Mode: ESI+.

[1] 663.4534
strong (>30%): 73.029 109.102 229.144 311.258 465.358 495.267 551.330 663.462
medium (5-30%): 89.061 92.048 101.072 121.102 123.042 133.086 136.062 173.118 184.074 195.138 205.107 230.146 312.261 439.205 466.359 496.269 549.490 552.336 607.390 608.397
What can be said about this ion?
Likely Tris(2,4-di-tert-butylphenyl)phosphate, CC(C)(C)c1ccc(OP(=O)(Oc2ccc(C(C)(C)C)cc2C(C)(C)C)Oc2ccc(C(C)(C)C)cc2C(C)(C)C)c(C(C)(C)C)c1 or a close isomer (C42H63O4P, [M+H]+). RT 19.5 min.

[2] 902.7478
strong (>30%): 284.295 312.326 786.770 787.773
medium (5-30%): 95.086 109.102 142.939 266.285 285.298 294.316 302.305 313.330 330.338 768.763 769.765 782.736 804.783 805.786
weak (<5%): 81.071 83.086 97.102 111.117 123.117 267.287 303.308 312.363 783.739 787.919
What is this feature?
By mass alone: 109.102 C8H13+, 95.086 C7H11+. No formula scored well. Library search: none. RT 19.6 min.

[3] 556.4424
strong (>30%): 89.060 [C4H9O2+] 133.086 [C6H13O3+]
medium (5-30%): 57.071 [C4H9+] 71.086 [C5H11+] 73.066 [C4H9O+] 85.102 [C6H13+] 117.091 [C6H13O2+] 177.112 [C8H17O4+]
weak (<5%): 87.045 90.064 97.102 99.118 [C7H15+] 107.071 111.117 113.133 134.090 169.195 [C12H25+] 221.138 257.248 [C16H33O2+] 283.175 371.228
What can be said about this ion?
[M+NH4]+ of C28H58O9; a weak lead is Octaethylene glycol monododecyl ether, CCCCCCCCCCCCOCCOCCOCCOCCOCCOCCOCCOCCO or something close to it. Likely class: Organooxygen compounds. Estimated probability 0.57. RT 19.5 min.
Chance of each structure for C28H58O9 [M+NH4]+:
Octaethylene glycol monododecyl ether, CCCCCCCCCCCCOCCOCCOCCOCCOCCOCCOCCOCCO, p=57%
not listed, p=43%

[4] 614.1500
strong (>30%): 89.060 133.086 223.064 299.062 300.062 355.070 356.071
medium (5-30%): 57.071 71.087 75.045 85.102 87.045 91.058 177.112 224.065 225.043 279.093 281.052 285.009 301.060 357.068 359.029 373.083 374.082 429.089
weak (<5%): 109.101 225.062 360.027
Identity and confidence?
Reads as siloxane background ion. Estimated probability 0.95. RT 19.6 min.

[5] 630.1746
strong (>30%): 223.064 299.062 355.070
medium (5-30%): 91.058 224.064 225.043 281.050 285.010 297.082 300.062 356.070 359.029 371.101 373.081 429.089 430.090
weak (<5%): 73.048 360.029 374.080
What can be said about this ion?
Reads as siloxane background ion. Estimated probability 0.95. RT 19.5 min.

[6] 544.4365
strong (>30%): 57.071 [C4H9+] 121.065 [C8H9O+] 165.091 [C10H13O2+] 209.118 [C12H17O3+] 303.159 [C18H23O4+]
medium (5-30%): 87.045 [C4H7O2+] 101.071 147.081 [C10H11O+] 166.095 233.190 [C16H25O+] 277.217 [C18H29O2+] 304.163
weak (<5%): 58.074 59.061 71.086 89.060 95.086 109.102 113.133 122.069 139.076 163.112 210.121 355.285
What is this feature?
C34H58NO4+; most likely C34H54O4 as [M+NH4]+. No structure assigned. Estimated probability 0.90. RT 19.5 min.
Chance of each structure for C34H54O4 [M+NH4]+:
CC(C)(C)CC(C)(C)c1ccc(OCCOCCOCCOc2ccc(C(C)(C)CC(C)(C)C)cc2)cc1 (in silico), p=17%
not listed, p=83%

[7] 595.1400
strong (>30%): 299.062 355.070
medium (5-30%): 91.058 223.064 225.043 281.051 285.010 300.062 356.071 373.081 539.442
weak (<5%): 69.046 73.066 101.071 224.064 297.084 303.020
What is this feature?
Reads as siloxane background ion. Estimated probability 0.95. RT 19.6 min.

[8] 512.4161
strong (>30%): 89.060 [C4H9O2+] 133.086 [C6H13O3+]
medium (5-30%): 57.071 [C4H9+] 71.086 [C5H11+] 85.102 [C6H13+] 177.112 [C8H17O4+] 327.201 [C14H31O8+ loss of C12H27N] 339.290 340.294
weak (<5%): 69.046 69.071 73.066 [C4H9O+] 83.086 87.045 90.064 97.102 [C7H13+] 99.118 [C7H15+] 101.072 107.071 [C4H11O3+] 109.102 111.117 117.091 134.090 169.195 221.139 239.149 [C10H23O6+] 257.248 283.176
What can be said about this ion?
[M+NH4]+ of C26H54O8; a weak lead is Dodecylheptaglycol, CCCCCCCCCCCCOCCOCCOCCOCCOCCOCCOCCO or something close to it. Likely class: Organooxygen compounds. Estimated probability 0.68. RT 19.5 min.
Chance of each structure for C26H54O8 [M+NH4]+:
Dodecylheptaglycol, CCCCCCCCCCCCOCCOCCOCCOCCOCCOCCOCCO, p=68%
not listed, p=32%

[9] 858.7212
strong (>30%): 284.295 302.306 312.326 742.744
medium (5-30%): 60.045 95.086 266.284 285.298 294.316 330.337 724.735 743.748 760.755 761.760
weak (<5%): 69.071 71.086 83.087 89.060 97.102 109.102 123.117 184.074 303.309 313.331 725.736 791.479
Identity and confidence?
By mass alone: 95.086 C7H11+, 60.045 C2H6NO+. No formula scored well. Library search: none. RT 19.6 min.

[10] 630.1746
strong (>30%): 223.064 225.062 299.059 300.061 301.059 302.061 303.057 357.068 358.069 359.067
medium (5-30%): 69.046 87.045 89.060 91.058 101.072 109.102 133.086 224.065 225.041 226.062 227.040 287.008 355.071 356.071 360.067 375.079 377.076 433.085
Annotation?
Reads as siloxane background ion. A better scan would help confirm this. Estimated probability 0.93. RT 19.5 min.

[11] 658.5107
strong (>30%): 89.061 [C4H9O2+] 133.086 [C6H13O3+] 267.123 [C14H19O5+] 323.185 [C18H27O5+]
medium (5-30%): 57.071 [C4H9+] 71.087 [C5H11+] 73.066 [C4H9O+] 85.102 [C6H13+] 87.045 [C4H7O2+] 117.091 [C6H13O2+] 177.112 [C8H17O4+] 219.175 [C15H23O+] 268.127 312.361 324.189 415.175 416.180 471.238 472.239 487.341 527.300 528.305 658.503
weak (<5%): 69.046 99.117 107.071 [C4H11O3+] 134.090 433.186
Annotation?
C33H72NO11+; most likely C33H68O11 as [M+NH4]+. No structure assigned. Estimated probability 0.89. RT 19.6 min.
Chance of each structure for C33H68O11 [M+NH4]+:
C13-Alcohol-10-ethoxylate, CCCCCCCCCCCCCOCCOCCOCCOCCOCCOCCOCCOCCOCCOCCO, p=42%
CC(C)CCCCCCCCCCOCCOCCOCCOCCOCCOCCOCCOCCOCCOCCO, p=8%
CCCCCCCCCCCCOCCOCCCOCCOCCOCCOCCOCCOCCOCCOCCO, p=4%
CCCCCCCCCCCC(C)OCCOCCOCCOCCOCCOCCOCCOCCOCCOCCO, p=3%
not listed, p=43%

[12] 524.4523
strong (>30%): 57.071 [C4H9+] 89.060 133.086 145.123 [C8H17O2+] 223.064
medium (5-30%): 55.055 [C4H7+] 71.086 [C5H11+] 73.066 [C4H9O+] 83.086 [C6H11+] 85.102 [C6H13+] 87.045 [C4H7O2+] 97.102 [C7H13+] 99.117 [C7H15+] 101.072 101.097 [C6H13O+] 109.102 [C8H13+] 111.117 [C8H15+] 117.092 [C6H13O2+] 177.112 189.149 [C10H21O3+] 215.041 224.064 225.043 257.247 [C16H33O2+] 359.028 360.028 429.089 430.089
What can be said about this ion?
C28H62NO7+; most likely C28H58O7 as [M+NH4]+. No structure assigned. Likely class: Organooxygen compounds. Estimated probability 0.75. RT 19.5 min.
Chance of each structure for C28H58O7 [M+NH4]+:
CCCCCCCCCCCCCCCCOCCOCCOCCOCCOCCOCCO, p=38%
CCCCCCCCCCCCOCCOCCOCCOCCOCCOCCCCCCO, p=11%
CCCCCCCCOCCOCCOCCOCCOCCOCCOCCCCCCCC, p=4%
CCCCCCCCCCCCOCCOCCOCCOCCOCCOCCOCCCC, p=3%
not listed, p=44%

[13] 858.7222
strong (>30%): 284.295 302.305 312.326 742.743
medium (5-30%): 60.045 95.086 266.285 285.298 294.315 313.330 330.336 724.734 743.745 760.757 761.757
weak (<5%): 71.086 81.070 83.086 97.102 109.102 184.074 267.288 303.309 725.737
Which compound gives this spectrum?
By mass alone: 95.086 C7H11+, 60.045 C2H6NO+. No formula scored well. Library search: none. RT 19.5 min.

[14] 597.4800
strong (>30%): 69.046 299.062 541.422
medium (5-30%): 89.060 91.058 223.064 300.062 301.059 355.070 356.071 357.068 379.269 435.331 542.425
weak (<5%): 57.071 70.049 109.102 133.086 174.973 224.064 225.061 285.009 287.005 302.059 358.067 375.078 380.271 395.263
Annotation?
Precursor loses C4H8 to 541.422. By mass alone: 89.060 C4H9O2+, 69.046 C3H5N2+. No formula scored well. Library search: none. RT 19.6 min.

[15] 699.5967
strong (>30%): 57.071 [C4H9+] 71.086 [C5H11+] 85.102 [C6H13+] 105.001 [C3H5O2S+] 119.086 [C9H11+] 143.016 [C6H7O2S+]
medium (5-30%): 55.019 [C3H3O+] 69.071 [C5H9+] 73.029 [C3H5O2+] 83.086 [C6H11+] 89.006 [C3H5OS+] 89.060 95.086 [C7H11+] 97.102 [C7H13+] 109.102 [C8H13+] 111.117 [C8H15+] 115.022 [C5H7OS+] 120.089 123.011 [C3H7O3S+] 123.117 [C9H15+] 129.055 [C6H9O3+] 133.086 135.081 [C9H11O+] 207.186 208.189 242.284 267.269 [C18H35O+] 413.329 [C24H45O5+]
What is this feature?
Best ion formula, uncertain: C42H83O5S+. Estimated probability 0.61. RT 19.6 min.

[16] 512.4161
strong (>30%): 89.060 [C4H9O2+] 133.086 [C6H13O3+]
medium (5-30%): 57.071 [C4H9+] 71.086 [C5H11+] 73.066 [C4H9O+] 85.102 [C6H13+] 97.102 [C7H13+] 99.118 [C7H15+] 177.112 [C8H17O4+] 327.202 [C14H31O8+ loss of C12H27N] 339.289
weak (<5%): 83.086 87.045 90.064 111.117 113.133 [C8H17+] 117.091 [C6H13O2+] 134.090 169.195 [C12H25+] 213.221 221.139 239.150 257.248 [C16H33O2+] 283.176 301.274 471.286 472.293
Annotation?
[M+NH4]+ of C26H54O8; a weak lead is Dodecylheptaglycol, CCCCCCCCCCCCOCCOCCOCCOCCOCCOCCOCCO or something close to it. Likely class: Organooxygen compounds. Estimated probability 0.69. RT 19.6 min.
Chance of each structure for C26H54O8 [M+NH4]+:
Dodecylheptaglycol, CCCCCCCCCCCCOCCOCCOCCOCCOCCOCCOCCO, p=69%
not listed, p=31%

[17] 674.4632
strong (>30%): 267.123 [C14H19O5+] 323.185 [C18H27O5+] 415.175 433.186 [C23H29O8+] 471.238 527.301
medium (5-30%): 268.126 324.189 379.248 [C22H35O5+] 416.179 434.190 472.242 489.249 [C27H37O8+ loss of C12H27N] 528.304
weak (<5%): 149.060 219.174 [C15H23O+] 259.170 490.255 583.361 584.367 639.418
Which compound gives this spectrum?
Likely CC(C)(C)c1cc(CCC(=O)OCC(CO)(CO)COC(=O)CCc2cc(C(C)(C)C)c(O)c(C(C)(C)C)c2)cc(C(C)(C)C)c1O (C39H60O8, [M+NH4]+). Estimated probability 0.78. RT 19.6 min.
Chance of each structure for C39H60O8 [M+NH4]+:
CC(C)(C)c1cc(CCC(=O)OCC(CO)(CO)COC(=O)CCc2cc(C(C)(C)C)c(O)c(C(C)(C)C)c2)cc(C(C)(C)C)c1O, p=78%
not listed, p=22%

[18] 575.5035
strong (>30%): 73.029 [C3H5O2+] 97.102 [C7H13+]
medium (5-30%): 57.071 [C4H9+] 67.055 [C5H7+] 69.071 [C5H9+] 71.050 [C4H7O+] 71.087 [C5H11+] 81.071 [C6H9+] 83.086 [C6H11+] 85.102 [C6H13+] 89.060 95.086 [C7H11+] 101.072 107.086 [C8H11+] 109.102 [C8H13+] 111.117 [C8H15+] 117.055 [C5H9O3+] 121.102 [C9H13+] 123.117 [C9H15+] 133.086 135.117 [C10H15+] 137.133 [C10H17+] 161.081 [C7H13O4+] 177.112 205.107 359.368 [C26H47+] 377.377 [C26H49O+ loss of C11H18O3] 575.505 [C37H67O4+ (precursor)]
What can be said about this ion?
Best ion formula, uncertain: C37H67O4+. Estimated probability 0.82. RT 19.5 min.

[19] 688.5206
strong (>30%): 89.060 [C4H9O2+] 133.086 [C6H13O3+] 630.233
medium (5-30%): 57.071 [C4H9+] 71.086 [C5H11+] 73.066 [C4H9O+] 85.102 [C6H13+] 87.045 [C4H7O2+] 107.071 [C4H11O3+] 117.091 [C6H13O2+] 177.113 [C8H17O4+] 195.003 267.123 [C14H19O5+] 323.184 415.178 433.186 471.239 527.302 543.189 571.217 615.208 657.217
weak (<5%): 59.050 223.063 299.063 418.994 465.359 517.389
What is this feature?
[M+NH4]+ of C34H70O12; a weak lead is CCCCCCCCCCCCOCCOCCOCCOCCOCCOCCOCCOCCOCCOCCOCCO or something close to it. Likely class: Organooxygen compounds. Estimated probability 0.51. RT 19.6 min.
Chance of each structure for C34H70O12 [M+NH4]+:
CCCCCCCCCCCCOCCOCCOCCOCCOCCOCCOCCOCCOCCOCCOCCO, p=38%
CCCCCCCOCCOCCOCCOCCOCCOCCOCCOCCOCCOCCOCCOCCCCC, p=12%
CCCCCCOCCOCCOCCOCCOCCOCCOCCOCCOCCOCCOCCOCCCCCC, p=3%
not listed, p=47%

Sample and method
Species: Nostoc punctiforme
Acquired on: Q Exactive
Preparation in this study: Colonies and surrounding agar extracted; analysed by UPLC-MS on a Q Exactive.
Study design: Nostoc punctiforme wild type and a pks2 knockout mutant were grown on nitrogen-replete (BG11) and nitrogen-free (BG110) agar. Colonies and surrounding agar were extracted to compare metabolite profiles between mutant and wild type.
Sample: genotype: pks2 knockout; extract: colony and surrounding agar; strain: ATCC 29133 (PCC 73102)
Title: Nostoc punctiforme ATCC 29133
Repository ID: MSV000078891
